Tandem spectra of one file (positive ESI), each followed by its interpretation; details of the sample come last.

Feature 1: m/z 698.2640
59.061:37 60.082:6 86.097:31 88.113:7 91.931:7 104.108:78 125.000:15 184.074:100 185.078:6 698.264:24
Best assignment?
Fragments with one fitting formula: 104.108 C5H14NO+, 86.097 C5H12N+, 59.061 C2H7N2+. Commonly read as 104.108 (choline), though other structures fit. Formula: undetermined. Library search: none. It comes off at 2.7 min.

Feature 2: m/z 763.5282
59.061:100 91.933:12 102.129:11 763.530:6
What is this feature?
Fragments with one fitting formula: 102.129 C6H16N+, 59.061 C2H7N2+. Formula: undetermined. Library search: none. It comes off at 3.1 min.

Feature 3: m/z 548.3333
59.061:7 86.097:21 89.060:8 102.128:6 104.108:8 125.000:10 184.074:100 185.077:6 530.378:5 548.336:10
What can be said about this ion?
The ion is C27H51NO8P+. This scan alone may not settle the call. Estimated probability 0.92. It comes off at 3.2 min.

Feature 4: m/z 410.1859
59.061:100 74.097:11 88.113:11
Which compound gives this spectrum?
Fragments with one fitting formula: 88.113 C5H14N+, 74.097 C4H12N+, 59.061 C2H7N2+. Tentative formulas, best first: C21H29KN3O3+ (85% of fragment height); C26H24N3O2+ (81% of fragment height). Top candidate: [M+K]+ of C21H29N3O3. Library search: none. It comes off at 2.1 min.

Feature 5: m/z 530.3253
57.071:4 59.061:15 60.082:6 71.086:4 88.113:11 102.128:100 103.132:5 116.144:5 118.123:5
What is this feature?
Fragments with one fitting formula: 102.128 C6H16N+, 88.113 C5H14N+, 59.061 C2H7N2+. Formula: undetermined. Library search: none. It comes off at 2.7 min.

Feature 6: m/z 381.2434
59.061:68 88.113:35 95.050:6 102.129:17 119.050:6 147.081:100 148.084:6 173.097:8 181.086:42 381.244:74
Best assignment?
Fragments with one fitting formula: 102.129 C6H16N+, 88.113 C5H14N+, 59.061 C2H7N2+. Formula: undetermined. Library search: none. It comes off at 2.0 min.

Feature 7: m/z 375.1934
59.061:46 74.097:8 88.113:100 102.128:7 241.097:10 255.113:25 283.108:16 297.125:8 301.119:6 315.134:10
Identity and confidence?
Likely formula C20H26N2O5 ([M+H]+, ion C20H27N2O5+). Estimated probability 0.71. It comes off at 1.9 min.

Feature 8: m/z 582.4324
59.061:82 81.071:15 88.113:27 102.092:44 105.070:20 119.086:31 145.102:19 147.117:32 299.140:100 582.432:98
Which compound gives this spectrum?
Fragments with one fitting formula: 119.086 C9H11+, 88.113 C5H14N+, 59.061 C2H7N2+. Formula: undetermined. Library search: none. It comes off at 1.9 min.

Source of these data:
Organism: Homo sapiens
Mass spectrometer: Q-Exactive
Preparation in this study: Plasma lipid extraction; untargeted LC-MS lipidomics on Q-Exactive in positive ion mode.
Clinical group: normal control
Method: positive mode LC-MS, Q-Exactive
Material: plasma
Study: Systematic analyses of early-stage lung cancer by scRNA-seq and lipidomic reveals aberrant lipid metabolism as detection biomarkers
